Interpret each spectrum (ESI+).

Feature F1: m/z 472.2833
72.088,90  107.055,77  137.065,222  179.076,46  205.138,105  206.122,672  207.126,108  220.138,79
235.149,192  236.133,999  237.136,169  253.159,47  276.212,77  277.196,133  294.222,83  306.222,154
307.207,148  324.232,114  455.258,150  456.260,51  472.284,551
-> Tentative composition C26H38N3O5+. Retention 209 s.
Peak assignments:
472.284 = C26H38N3O5+ (precursor)
455.258 = C26H35N2O5+ (NH3 lost)
307.207 = C22H27O+ (C4H11N3O4 lost)
277.196 = C21H25+ (C5H13N3O5 lost)
253.159 = C18H21O+
235.149 = C18H19+
Candidates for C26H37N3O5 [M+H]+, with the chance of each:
COc1cc(CCC(=O)NCCCN(CCCCN)C(=O)CCc2ccc(O)cc2)ccc1O (in silico) (7%)
COc1cc(CCC(=O)NCCCCNCCCNC(=O)CCc2ccc(O)cc2)ccc1O (in silico) (3%)
none of these (90%)

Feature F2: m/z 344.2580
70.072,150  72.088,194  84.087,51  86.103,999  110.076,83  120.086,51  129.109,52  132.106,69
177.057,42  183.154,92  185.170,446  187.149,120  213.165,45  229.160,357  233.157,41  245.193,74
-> Tentative composition C17H34N3O4+. This scan alone may not settle the call. Some main peaks are unassigned, so the spectrum may be mixed. Retention 209 s.

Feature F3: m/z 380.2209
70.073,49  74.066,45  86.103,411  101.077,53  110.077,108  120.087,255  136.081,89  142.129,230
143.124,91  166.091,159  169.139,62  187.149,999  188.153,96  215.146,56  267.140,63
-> Ion C19H30N3O5+, likely [M+H]+ of C19H29N3O5; structure open. Retention 209 s.

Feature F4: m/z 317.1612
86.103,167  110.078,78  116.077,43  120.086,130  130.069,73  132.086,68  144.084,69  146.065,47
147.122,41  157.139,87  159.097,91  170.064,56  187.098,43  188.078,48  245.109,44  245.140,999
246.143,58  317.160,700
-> Tentative composition C16H21N4O3+. Another ion of the same compound would help confirm this. Retention 211 s.
Peak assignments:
317.160 = C16H21N4O3+ (precursor)
245.140 = C13H17N4O+ (C3H4O2 lost)
187.098 = C10H11N4+ (C6H10O3 lost)

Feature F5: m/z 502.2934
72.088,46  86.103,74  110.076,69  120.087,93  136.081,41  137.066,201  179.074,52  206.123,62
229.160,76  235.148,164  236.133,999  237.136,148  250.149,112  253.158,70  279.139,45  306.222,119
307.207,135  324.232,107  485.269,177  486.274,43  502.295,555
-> Ion C27H40N3O6+, likely [M+H]+ of C27H39N3O6; structure open. Retention 214 s.
Peak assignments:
485.269 = C27H37N2O6+ (NH3 lost)
307.207 = C22H27O+ (C5H13N3O5 lost)
279.139 = C19H19O2+
253.158 = C13H21N2O3+
229.160 = C16H21O+
Candidates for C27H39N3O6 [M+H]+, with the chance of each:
COc1cc(CCC(=O)NCCCCNCCCNC(=O)CCc2ccc(O)c(OC)c2)ccc1O (in silico) (7%)
COc1cc(CCC(=O)NCCCCN(CCCN)C(=O)CCc2ccc(O)c(OC)c2)ccc1O (in silico) (4%)
COc1ccc(CCC(=O)NCCCCNCCCNC(=O)CCc2ccc(OC)c(O)c2)cc1O (in silico) (3%)
none of these (86%)

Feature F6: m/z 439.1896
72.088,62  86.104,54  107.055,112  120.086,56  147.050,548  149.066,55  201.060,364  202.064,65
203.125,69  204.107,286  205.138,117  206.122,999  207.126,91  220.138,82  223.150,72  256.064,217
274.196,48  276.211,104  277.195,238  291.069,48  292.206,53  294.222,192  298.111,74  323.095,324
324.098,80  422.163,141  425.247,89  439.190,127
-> Tentative composition C24H27N2O6+. This scan alone may not settle the call. Some main peaks are unassigned, so the spectrum may be mixed. Retention 214 s.

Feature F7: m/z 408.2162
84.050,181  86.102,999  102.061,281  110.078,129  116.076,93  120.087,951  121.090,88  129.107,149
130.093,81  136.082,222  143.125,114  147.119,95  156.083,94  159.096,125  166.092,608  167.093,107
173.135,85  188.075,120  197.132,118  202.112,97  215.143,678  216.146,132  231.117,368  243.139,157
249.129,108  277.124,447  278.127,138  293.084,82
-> Ion C20H30N3O6+, likely [M+H]+ of C20H29N3O6; structure open. Retention 214 s.

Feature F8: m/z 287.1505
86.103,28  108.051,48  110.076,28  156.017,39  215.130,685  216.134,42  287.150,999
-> Ion C12H24NaO6+, likely [M+Na]+ of C12H24O6; structure open. This scan alone may not settle the call. Retention 215 s.
Peak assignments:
287.150 = C12H24NaO6+ (precursor)
215.130 = C11H19O4+ (CH5NaO2 lost)
Candidates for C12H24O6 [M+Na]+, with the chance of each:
3-[2-[2-(2-propoxyethoxy)ethoxy]ethoxy]propanoic acid, CCCOCCOCCOCCOCCC(=O)O (35%)
none of these (65%)

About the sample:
Organism or sample type: Mus musculus
Mass spectrometer: impact
Time: day 35 post-infection
Extract: 50% methanol
Method: LC-MS C18 positive ESI, maXis Impact
Health: healthy
Latitude and longitude as deposited: 32.84 N, 117.26 W
Material: feces
Treatment: uninfected control
Infection phase: post
Tags: Chagas, fecal, Trypanosoma cruzi
MassIVE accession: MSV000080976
